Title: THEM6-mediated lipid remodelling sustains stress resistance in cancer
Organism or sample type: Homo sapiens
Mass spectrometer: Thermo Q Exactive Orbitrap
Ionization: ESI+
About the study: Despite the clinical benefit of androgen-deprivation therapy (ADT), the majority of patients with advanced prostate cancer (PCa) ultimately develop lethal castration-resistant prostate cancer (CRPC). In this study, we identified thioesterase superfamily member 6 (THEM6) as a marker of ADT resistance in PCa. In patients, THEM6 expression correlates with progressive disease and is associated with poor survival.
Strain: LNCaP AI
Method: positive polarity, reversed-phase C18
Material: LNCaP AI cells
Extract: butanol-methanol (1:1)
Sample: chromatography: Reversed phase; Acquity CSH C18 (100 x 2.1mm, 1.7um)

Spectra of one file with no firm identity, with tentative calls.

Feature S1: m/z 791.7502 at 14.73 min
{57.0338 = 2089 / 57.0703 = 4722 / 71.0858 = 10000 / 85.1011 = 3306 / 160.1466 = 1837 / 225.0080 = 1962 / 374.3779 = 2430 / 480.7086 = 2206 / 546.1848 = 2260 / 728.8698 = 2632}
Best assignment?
Ion formula probably C51H99O5+.
Peak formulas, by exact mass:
57.0338 C3H5O+
57.0703 C4H9+
71.0858 C5H11+
85.1011 C6H13+

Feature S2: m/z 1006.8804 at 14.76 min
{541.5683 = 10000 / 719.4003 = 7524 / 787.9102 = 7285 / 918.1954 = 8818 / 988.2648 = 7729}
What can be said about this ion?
Ion formula probably C65H116NO6+. Some main peaks are unassigned, so the spectrum may be mixed.

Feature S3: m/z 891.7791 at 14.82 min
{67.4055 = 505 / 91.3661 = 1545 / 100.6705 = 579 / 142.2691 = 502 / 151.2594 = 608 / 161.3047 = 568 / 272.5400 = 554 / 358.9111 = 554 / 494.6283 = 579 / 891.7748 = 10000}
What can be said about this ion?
Ion formula probably C57H104NaO5+. Another ion of the same compound would help confirm this.

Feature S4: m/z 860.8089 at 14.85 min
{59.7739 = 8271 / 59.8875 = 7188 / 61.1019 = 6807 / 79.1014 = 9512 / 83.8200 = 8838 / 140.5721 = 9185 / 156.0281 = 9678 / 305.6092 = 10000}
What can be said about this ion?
The ion is C55H106NO5+. A better scan would help confirm this. Some main peaks are unassigned, so the spectrum may be mixed.

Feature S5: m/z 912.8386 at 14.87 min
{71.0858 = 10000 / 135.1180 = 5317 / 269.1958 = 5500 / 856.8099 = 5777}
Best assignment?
Ion formula probably C59H110NO5+. Confidence 0.55.
Peak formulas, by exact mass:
71.0858 C5H11+
856.8099 C56H106NO4+ (loss of C3H4O)

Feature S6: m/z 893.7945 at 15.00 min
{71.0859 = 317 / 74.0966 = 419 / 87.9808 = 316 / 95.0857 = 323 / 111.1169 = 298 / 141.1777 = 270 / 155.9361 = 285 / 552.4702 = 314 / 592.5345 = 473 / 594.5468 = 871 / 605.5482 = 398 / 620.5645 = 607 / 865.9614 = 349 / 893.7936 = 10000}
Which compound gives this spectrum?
The ion is C57H106NaO5+. Another ion of the same compound would help confirm this.

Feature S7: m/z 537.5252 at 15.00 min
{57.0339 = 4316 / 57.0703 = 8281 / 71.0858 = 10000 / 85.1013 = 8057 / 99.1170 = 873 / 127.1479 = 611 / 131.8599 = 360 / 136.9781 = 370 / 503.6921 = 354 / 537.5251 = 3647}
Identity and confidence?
Ion formula probably C35H69O3+. Confidence 0.60.
Peak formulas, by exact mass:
57.0339 C3H5O+
57.0703 C4H9+
71.0858 C5H11+
85.1013 C6H13+
99.1170 C7H15+
127.1479 C9H19+
537.5251 C35H69O3+ precursor

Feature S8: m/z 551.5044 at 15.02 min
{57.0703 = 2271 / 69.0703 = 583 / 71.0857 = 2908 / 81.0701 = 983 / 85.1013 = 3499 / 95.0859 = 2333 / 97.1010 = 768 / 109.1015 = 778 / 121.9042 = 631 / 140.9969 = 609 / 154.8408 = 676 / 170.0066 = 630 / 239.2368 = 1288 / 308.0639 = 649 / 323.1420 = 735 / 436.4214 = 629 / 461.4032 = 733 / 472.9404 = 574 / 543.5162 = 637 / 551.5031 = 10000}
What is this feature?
Ion formula probably C35H67O4+.
Peak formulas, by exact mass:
57.0703 C4H9+
69.0703 C5H9+
71.0857 C5H11+
81.0701 C6H9+
85.1013 C6H13+
95.0859 C7H11+
97.1010 C7H13+
109.1015 C8H13+
239.2368 C16H31O+
551.5031 C35H67O4+ precursor

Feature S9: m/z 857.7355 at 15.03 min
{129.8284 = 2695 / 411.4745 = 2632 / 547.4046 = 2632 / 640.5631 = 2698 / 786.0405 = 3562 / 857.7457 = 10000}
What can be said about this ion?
Ion formula probably C53H102KO5+. Another ion of the same compound would help confirm this. Some main peaks are unassigned, so the spectrum may be mixed.

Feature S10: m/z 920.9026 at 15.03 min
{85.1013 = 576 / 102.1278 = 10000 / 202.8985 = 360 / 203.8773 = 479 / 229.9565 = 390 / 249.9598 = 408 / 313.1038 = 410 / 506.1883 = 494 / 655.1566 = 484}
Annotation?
Small ions: 102.1278 C6H16N+, 85.1013 C6H13+.

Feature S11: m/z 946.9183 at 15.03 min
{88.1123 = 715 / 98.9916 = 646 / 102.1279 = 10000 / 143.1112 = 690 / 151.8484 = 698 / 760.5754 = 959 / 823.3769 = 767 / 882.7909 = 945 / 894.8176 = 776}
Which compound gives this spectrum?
Small ions: 102.1279 C6H16N+, 88.1123 C5H14N+.

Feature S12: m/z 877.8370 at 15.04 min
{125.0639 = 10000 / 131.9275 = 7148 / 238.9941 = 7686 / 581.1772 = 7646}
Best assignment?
Ion formula probably C55H109N2O5+. Another ion of the same compound would help confirm this. Some main peaks are unassigned, so the spectrum may be mixed.

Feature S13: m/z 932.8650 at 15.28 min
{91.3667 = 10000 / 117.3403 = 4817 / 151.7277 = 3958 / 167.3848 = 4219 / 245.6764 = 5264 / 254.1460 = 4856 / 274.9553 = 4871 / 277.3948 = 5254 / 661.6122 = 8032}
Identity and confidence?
The ion is C59H114NO6+. Some main peaks are unassigned, so the spectrum may be mixed.

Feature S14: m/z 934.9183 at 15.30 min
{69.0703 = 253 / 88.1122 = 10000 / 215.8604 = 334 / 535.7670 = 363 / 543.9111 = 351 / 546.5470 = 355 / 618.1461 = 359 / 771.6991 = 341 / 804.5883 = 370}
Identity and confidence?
Ion formula probably C60H120NO5+. Confidence 0.72.

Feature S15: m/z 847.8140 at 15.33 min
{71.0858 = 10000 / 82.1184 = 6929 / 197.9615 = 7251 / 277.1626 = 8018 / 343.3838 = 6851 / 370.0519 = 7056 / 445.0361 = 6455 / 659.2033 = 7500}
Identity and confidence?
Ion formula probably C55H107O5+. Another ion of the same compound would help confirm this. Some main peaks are unassigned, so the spectrum may be mixed.

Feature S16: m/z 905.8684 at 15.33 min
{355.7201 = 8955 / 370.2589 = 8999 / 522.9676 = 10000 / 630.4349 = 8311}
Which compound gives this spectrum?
Ion formula probably C57H113N2O5+. Another ion of the same compound would help confirm this. Some main peaks are unassigned, so the spectrum may be mixed.

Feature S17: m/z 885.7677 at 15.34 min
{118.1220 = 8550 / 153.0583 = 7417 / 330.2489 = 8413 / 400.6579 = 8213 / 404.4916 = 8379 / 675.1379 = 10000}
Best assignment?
The ion is C55H106KO5+. Another ion of the same compound would help confirm this. Some main peaks are unassigned, so the spectrum may be mixed.

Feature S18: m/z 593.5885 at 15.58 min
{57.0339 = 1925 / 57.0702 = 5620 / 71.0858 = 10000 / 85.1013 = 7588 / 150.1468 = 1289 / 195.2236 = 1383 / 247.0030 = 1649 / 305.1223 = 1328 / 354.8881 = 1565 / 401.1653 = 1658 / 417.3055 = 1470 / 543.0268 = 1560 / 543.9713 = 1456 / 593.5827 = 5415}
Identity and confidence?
Ranked ion formulas (unconfirmed): C39H77O3+, score 0.59. Top candidate: [M+H]+ of C39H76O3. If C39H77O3+: assigned ions: 85.1013 C6H13+, 71.0858 C5H11+, 57.0702 C4H9+, 57.0339 C3H5O+.

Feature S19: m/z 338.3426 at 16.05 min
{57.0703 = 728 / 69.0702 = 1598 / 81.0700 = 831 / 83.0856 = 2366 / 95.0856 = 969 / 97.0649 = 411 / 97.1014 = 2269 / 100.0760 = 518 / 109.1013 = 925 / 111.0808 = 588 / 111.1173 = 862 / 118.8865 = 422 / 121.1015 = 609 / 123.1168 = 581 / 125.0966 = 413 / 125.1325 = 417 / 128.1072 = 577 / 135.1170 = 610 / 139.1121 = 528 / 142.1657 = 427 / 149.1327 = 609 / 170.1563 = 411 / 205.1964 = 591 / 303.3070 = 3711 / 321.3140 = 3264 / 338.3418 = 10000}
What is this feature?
The ion is C22H44NO+. Confidence 1.00.
Peak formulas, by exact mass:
57.0703 C4H9+
69.0702 C5H9+
81.0700 C6H9+
83.0856 C6H11+
95.0856 C7H11+
97.0649 C6H9O+
97.1014 C7H13+
100.0760 C5H10NO+
109.1013 C8H13+
111.0808 C7H11O+
111.1173 C8H15+
121.1015 C9H13+
123.1168 C9H15+
125.0966 C8H13O+
125.1325 C9H17+
128.1072 C7H14NO+
135.1170 C10H15+
139.1121 C9H15O+
149.1327 C11H17+
321.3140 C22H41O+ (loss of NH3)
338.3418 C22H44NO+ precursor
